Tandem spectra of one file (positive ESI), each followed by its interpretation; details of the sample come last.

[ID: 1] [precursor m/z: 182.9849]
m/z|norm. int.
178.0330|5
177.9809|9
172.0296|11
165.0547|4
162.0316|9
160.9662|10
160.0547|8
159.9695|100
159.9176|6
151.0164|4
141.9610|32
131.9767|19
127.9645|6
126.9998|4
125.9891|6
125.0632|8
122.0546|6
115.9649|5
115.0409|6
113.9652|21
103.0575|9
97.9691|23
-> Reads as inorganic or metal-containing ion. Confidence 0.80. RT = 3.0 min

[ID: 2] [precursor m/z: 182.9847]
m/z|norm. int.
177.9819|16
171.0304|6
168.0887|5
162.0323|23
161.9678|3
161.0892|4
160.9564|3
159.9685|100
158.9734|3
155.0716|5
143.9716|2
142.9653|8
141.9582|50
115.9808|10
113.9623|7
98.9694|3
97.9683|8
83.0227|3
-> Reads as inorganic or metal-containing ion. Confidence 0.80. RT = 3.0 min

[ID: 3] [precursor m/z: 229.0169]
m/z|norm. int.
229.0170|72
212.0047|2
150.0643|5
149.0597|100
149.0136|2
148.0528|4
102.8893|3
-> Tentatively 3-(3-Hydroxyphenyl)propionic acid sulfate, O=C(O)CCc1cccc(OS(=O)(=O)O)c1 or a related isomer (C9H10O6S, [M+H-H2O]+). Another ion of the same compound would help confirm this. Confidence 0.53. RT = 3.1 min.
Peaks:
  229.0170: C9H9O5S+ precursor
  149.0597: C9H9O2+ loss of SO3

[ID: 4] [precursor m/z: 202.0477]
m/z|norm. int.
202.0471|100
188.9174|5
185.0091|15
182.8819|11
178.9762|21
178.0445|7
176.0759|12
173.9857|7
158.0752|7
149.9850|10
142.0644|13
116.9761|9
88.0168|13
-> Composition C9H9NNaO3+; not identified further. Another ion of the same compound would help confirm this. RT = 2.8 min

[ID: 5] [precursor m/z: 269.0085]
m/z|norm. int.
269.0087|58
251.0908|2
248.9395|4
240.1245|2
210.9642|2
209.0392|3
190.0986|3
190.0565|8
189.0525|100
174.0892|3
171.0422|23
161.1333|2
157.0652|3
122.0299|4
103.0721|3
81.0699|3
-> Likely 3-(3-Hydroxyphenyl)propionic acid sulfate, O=C(O)CCc1cccc(OS(=O)(=O)O)c1 (C9H10O6S, [M+Na]+). Another ion of the same compound would help confirm this. Confidence 0.70. RT = 3.1 min.
Peaks:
  269.0087: C9H10NaO6S+ precursor
  189.0525: C9H10NaO3+ loss of SO3
  171.0422: C9H8NaO2+ loss of H2O4S

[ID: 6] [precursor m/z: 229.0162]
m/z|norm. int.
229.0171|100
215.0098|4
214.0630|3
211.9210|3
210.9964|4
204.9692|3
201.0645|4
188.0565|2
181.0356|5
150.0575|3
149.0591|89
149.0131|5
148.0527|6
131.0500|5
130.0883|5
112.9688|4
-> Tentatively 3-(3-Hydroxyphenyl)propionic acid sulfate, O=C(O)CCc1cccc(OS(=O)(=O)O)c1 or a related isomer (C9H10O6S, [M+H-H2O]+). Another ion of the same compound would help confirm this. Confidence 0.51. RT = 3.0 min.
Peaks:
  229.0171: C9H9O5S+ precursor
  149.0591: C9H9O2+ loss of SO3
  131.0500: C9H7O+ loss of H2O4S
  112.9688: C4HO2S+

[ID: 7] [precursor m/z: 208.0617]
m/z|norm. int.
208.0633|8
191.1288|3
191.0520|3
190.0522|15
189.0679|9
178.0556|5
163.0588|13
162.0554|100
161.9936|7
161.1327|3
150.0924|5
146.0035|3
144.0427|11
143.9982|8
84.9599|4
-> Best ion formula, uncertain: C10H10NO4+. This scan alone may not settle the call. Confidence 0.71. RT = 2.9 min.
Peaks:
  208.0633: C10H10NO4+ precursor
  162.0554: C9H8NO2+ loss of CH2O2

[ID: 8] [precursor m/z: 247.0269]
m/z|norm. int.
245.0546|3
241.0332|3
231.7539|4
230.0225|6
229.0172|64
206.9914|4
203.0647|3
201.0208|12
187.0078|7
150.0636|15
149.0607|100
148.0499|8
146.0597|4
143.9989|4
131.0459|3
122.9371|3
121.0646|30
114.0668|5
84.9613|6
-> Likely 3-(3-Hydroxyphenyl)propionic acid sulfate, O=C(O)CCc1cccc(OS(=O)(=O)O)c1 (C9H10O6S, [M+H]+). Confidence 0.74. RT = 3.1 min.
Ranked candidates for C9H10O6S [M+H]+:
  0.74 3-(3-Hydroxyphenyl)propionic acid sulfate, O=C(O)CCc1cccc(OS(=O)(=O)O)c1
  0.26 none of these
Peaks:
  229.0172: C9H9O5S+ loss of H2O
  201.0208: C8H9O4S+ loss of CH2O2
  187.0078: C7H7O4S+ (piece *Cc1cccc(OS(=O)(=O)O)c1)
  149.0607: C9H9O2+ (piece *c1cccc(CCC(=O)O)c1)
  121.0646: C8H9O+

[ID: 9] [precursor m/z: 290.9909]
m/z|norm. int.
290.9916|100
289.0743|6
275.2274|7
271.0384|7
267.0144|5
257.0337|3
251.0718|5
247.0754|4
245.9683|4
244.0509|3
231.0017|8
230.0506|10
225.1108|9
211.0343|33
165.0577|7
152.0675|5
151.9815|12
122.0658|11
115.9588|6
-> Mass differences fit CH3NO to 245.9683, SO3 to 211.0343. RT = 3.0 min

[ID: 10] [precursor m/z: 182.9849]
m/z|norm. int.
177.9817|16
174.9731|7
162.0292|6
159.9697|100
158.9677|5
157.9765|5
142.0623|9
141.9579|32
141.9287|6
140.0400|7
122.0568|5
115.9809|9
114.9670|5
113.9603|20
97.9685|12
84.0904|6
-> Reads as inorganic or metal-containing ion. Confidence 0.80. RT = 2.9 min

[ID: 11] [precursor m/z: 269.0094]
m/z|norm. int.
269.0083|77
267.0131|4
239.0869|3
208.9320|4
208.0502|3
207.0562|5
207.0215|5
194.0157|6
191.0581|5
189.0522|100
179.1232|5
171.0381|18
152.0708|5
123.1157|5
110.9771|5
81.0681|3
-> Best ion formula, uncertain: C9H10NaO6S+. This scan alone may not settle the call. Confidence 0.89. RT = 3.1 min.
Peaks:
  269.0083: C9H10NaO6S+ precursor
  189.0522: C9H10NaO3+ loss of SO3

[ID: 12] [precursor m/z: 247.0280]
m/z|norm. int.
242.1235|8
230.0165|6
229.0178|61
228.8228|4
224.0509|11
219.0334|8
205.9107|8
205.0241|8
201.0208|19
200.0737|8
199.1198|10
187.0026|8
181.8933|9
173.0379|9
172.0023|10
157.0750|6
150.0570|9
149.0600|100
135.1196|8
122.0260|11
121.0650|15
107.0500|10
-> Best ion formula, uncertain: C9H11O6S+. Another ion of the same compound would help confirm this. Confidence 0.81. RT = 3.1 min.
Peaks:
  229.0178: C9H9O5S+ loss of H2O
  219.0334: C8H11O5S+ loss of CO
  201.0208: C8H9O4S+ loss of CH2O2
  149.0600: C9H9O2+ loss of H2O4S
  121.0650: C8H9O+
  107.0500: C7H7O+

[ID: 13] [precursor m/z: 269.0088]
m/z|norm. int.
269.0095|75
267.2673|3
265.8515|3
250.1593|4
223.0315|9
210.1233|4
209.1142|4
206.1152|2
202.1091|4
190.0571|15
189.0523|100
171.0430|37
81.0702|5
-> Likely 3-(3-Hydroxyphenyl)propionic acid sulfate, O=C(O)CCc1cccc(OS(=O)(=O)O)c1 (C9H10O6S, [M+Na]+). Another ion of the same compound would help confirm this. Confidence 0.70. RT = 3.1 min.
Peaks:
  269.0095: C9H10NaO6S+ precursor
  189.0523: C9H10NaO3+ loss of SO3
  171.0430: C9H8NaO2+ loss of H2O4S
  81.0702: C6H9+

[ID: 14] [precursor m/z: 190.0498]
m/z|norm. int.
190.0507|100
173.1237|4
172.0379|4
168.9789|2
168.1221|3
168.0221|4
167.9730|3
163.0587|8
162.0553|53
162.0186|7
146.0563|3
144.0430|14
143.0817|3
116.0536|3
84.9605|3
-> Likely formula C10H7NO3 ([M+H]+, ion C10H8NO3+). Likely class: Quinolines and derivatives. This scan alone may not settle the call. Confidence 0.92. RT = 2.8 min.
Peaks:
  190.0507: C10H8NO3+ precursor
  162.0553: C9H8NO2+ loss of CO

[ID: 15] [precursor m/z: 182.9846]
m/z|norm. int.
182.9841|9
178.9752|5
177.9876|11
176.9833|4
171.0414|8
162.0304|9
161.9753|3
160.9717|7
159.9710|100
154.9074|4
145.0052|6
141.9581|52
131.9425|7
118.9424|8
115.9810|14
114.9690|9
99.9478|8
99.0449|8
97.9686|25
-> Reads as inorganic or metal-containing ion. Confidence 0.80. RT = 2.9 min

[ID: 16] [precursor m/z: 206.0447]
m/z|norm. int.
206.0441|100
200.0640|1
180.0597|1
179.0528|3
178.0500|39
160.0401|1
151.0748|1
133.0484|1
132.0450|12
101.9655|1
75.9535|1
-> Likely formula C10H7NO4 ([M+H]+, ion C10H8NO4+). This scan alone may not settle the call. Confidence 0.93. RT = 2.8 min.
Ranked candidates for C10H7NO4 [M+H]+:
  0.47 xanthurenic acid, O=C(O)c1cc(O)c2cccc(O)c2n1
  0.04 6-hydroxykynurenic acid, O=C(O)c1cc(=O)c2cc(O)ccc2[nH]1
  0.49 none of these
Peaks:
  206.0441: C10H8NO4+ precursor
  178.0500: C9H8NO3+ loss of CO
  132.0450: C8H6NO+ loss of C2H2O3

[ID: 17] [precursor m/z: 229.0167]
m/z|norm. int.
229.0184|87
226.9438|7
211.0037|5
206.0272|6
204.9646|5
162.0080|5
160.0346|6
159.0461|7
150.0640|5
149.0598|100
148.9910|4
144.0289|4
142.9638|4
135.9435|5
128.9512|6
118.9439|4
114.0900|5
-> Tentatively 3-(3-Hydroxyphenyl)propionic acid sulfate, O=C(O)CCc1cccc(OS(=O)(=O)O)c1 or a related isomer (C9H10O6S, [M+H-H2O]+). Another ion of the same compound would help confirm this. Confidence 0.52. RT = 3.0 min.
Peaks:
  229.0184: C9H9O5S+ precursor
  149.0598: C9H9O2+ loss of SO3
  148.9910: C4H5O4S+ loss of C5H4O

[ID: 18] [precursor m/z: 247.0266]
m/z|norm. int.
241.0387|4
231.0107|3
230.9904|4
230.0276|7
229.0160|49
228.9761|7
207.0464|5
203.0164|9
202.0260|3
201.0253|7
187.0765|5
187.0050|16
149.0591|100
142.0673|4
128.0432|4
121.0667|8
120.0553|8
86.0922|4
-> Best ion formula, uncertain: C9H11O6S+. Another ion of the same compound would help confirm this. Confidence 0.69. RT = 3.1 min.
Peaks:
  229.0160: C9H9O5S+ loss of H2O
  187.0050: C7H7O4S+ loss of C2H4O2
  149.0591: C9H9O2+ loss of H2O4S

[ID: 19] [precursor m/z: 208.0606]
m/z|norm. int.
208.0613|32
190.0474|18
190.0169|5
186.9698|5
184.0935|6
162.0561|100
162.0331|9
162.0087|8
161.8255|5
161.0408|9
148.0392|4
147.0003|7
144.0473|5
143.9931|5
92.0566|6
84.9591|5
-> Likely formula C10H9NO4 ([M+H]+, ion C10H10NO4+). This scan alone may not settle the call. Confidence 0.91. RT = 3.0 min.
Ranked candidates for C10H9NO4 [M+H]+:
  0.07 2-(6-hydroxy-2-oxo-1,3-dihydroindol-3-yl)acetic acid, O=C(O)CC1C(=O)Nc2cc(O)ccc21
  0.06 2-(7-hydroxy-2-oxo-1,3-dihydroindol-3-yl)acetic acid, O=C(O)CC1C(=O)Nc2c(O)cccc21
  0.04 2-(5-hydroxy-2-oxo-1,3-dihydroindol-3-yl)acetic acid, O=C(O)CC1C(=O)Nc2ccc(O)cc21 (in silico)
  0.83 none of these
Peaks:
  208.0613: C10H10NO4+ precursor
  162.0561: C9H8NO2+ loss of CH2O2
  148.0392: C8H6NO2+ loss of C2H4O2

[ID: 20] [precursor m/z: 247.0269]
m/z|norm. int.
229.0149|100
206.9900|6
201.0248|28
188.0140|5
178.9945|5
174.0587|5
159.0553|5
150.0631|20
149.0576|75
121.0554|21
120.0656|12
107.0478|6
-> Best ion formula, uncertain: C9H11O6S+. Another ion of the same compound would help confirm this. Some main peaks are unassigned, so the spectrum may be mixed. RT = 3.1 min

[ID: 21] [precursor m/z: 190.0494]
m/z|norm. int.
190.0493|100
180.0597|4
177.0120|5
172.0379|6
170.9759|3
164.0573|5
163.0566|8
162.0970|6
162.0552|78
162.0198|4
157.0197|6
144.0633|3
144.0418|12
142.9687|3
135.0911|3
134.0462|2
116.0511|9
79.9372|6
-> Tentatively Kynurenic acid, O=C(O)c1cc(=O)c2ccccc2[nH]1 (C10H7NO3, [M+H]+). This scan alone may not settle the call. Confidence 0.60. RT = 2.8 min.
Ranked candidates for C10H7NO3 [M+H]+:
  0.60 Kynurenic acid, O=C(O)c1cc(=O)c2ccccc2[nH]1
  0.40 none of these
Peaks:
  190.0493: C10H8NO3+ precursor
  162.0552: C9H8NO2+ loss of CO

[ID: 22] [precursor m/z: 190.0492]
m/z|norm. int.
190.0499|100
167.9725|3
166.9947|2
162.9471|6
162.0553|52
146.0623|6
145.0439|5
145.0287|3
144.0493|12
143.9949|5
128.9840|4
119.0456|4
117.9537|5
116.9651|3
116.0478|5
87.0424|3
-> Tentatively Kynurenic acid, O=C(O)c1cc(=O)c2ccccc2[nH]1 (C10H7NO3, [M+H]+). This scan alone may not settle the call. Confidence 0.54. RT = 2.8 min.
Ranked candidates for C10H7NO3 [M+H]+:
  0.54 Kynurenic acid, O=C(O)c1cc(=O)c2ccccc2[nH]1
  0.46 none of these
Peaks:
  190.0499: C10H8NO3+ precursor
  162.0553: C9H8NO2+ loss of CO
  145.0287: C9H5O2+ loss of CH3NO

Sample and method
Species: Mus musculus
Instrument: Bruker impact HD (Q-TOF)
This injection: time: embryonic day 17.5; material: urine
Data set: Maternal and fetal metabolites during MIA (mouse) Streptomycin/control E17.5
Tags: microbiome, fetomaternal, pregnancy, antibiotics
